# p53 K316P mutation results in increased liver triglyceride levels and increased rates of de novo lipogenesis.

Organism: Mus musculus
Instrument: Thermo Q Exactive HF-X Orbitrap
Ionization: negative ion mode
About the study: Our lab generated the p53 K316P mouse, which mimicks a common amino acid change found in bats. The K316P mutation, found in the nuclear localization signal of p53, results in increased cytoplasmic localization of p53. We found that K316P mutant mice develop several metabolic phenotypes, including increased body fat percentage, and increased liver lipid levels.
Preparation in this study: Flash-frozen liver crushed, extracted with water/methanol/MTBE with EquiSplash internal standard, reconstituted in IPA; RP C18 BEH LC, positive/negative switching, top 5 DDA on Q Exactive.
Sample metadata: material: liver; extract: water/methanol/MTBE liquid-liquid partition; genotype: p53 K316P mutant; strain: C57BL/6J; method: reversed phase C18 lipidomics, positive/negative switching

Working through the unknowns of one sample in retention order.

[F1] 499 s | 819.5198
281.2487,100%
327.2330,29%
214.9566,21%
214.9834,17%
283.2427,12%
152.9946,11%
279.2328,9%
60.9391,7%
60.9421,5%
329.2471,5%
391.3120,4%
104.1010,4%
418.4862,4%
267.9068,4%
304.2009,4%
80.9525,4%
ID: Ion C46H76O10P-, likely [M-H]- of C46H77O10P; structure open. A better scan would help confirm this.

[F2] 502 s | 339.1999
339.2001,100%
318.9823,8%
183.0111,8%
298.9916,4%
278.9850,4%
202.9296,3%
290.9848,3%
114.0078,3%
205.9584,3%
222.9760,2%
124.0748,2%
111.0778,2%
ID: Ion C19H31O3S-, likely [M-H]- of C19H32O3S; structure open.

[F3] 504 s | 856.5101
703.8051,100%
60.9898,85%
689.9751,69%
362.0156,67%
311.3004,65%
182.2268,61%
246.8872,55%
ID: Ion formula probably C45H76O13P-. The selected precursor is its M+1 isotope peak.
